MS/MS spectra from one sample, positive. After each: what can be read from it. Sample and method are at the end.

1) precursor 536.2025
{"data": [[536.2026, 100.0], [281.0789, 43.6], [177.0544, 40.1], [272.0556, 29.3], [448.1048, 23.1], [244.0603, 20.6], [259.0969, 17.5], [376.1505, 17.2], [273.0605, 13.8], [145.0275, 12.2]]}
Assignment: Tentative composition C28H30N3O8+. RT = 237 s.
Peak formulas, by exact mass: m/z 145.0275 C9H5O2+ | m/z 177.0544 C10H9O3+ | m/z 244.0603 C13H10NO4+ | m/z 259.0969 C15H15O4+ | m/z 272.0556 C14H10NO5+ | m/z 281.0789 C15H11N3O3+• | m/z 376.1505 C18H22N3O6+ | m/z 536.2026 precursor

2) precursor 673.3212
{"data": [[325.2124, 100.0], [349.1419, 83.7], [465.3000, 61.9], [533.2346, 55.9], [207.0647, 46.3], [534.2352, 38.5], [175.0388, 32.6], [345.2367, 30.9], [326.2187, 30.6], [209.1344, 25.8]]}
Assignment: Formula: undetermined. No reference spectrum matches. RT = 238 s

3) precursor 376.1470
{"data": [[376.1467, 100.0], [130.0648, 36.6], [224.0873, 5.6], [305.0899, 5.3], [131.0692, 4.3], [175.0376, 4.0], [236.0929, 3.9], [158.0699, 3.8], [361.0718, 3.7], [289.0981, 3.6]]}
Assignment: Low-mass fragments fit 130.0648 C9H8N+. Often a marker: 130.0648 (indole methylene); isomers are possible. Formula: undetermined. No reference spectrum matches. RT = 239 s

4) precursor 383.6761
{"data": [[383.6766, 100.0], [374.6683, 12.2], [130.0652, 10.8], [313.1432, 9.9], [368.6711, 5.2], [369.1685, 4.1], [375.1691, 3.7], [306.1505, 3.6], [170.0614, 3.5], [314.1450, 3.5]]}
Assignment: Low-mass fragments fit 130.0652 C9H8N+. Often a marker: 130.0652 (indole methylene); isomers are possible. Formula: undetermined. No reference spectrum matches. RT = 236 s

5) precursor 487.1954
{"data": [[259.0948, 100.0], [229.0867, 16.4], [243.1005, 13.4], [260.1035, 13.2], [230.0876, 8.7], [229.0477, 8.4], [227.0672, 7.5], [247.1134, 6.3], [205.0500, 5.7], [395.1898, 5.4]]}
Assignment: Tentative composition C26H31O9+. This ion alone may not settle the call. RT = 240 s

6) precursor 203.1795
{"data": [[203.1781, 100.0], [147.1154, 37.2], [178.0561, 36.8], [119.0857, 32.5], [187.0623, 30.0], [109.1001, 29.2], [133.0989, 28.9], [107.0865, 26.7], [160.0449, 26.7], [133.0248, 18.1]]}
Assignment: Tentative composition C15H23+. Some main peaks are unassigned, so the spectrum may be mixed. RT = 241 s

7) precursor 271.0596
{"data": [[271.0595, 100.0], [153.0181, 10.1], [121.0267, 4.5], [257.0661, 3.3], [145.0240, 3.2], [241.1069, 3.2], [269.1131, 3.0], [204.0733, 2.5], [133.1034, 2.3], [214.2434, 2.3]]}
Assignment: Tentative composition C15H11O5+. RT = 239 s

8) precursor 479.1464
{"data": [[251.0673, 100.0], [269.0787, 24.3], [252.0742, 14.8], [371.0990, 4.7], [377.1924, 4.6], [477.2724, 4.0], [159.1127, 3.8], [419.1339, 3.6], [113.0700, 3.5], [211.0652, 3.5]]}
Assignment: The ion is C28H24NaO6+. This scan alone may not settle the call. RT = 240 s.
Peak formulas, by exact mass: m/z 251.0673 C14H12NaO3+ | m/z 252.0742 C14H13NaO3+• | m/z 269.0787 C14H14NaO4+

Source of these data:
Organism: Citrus sinensis
Acquired on: maXis 4G
Study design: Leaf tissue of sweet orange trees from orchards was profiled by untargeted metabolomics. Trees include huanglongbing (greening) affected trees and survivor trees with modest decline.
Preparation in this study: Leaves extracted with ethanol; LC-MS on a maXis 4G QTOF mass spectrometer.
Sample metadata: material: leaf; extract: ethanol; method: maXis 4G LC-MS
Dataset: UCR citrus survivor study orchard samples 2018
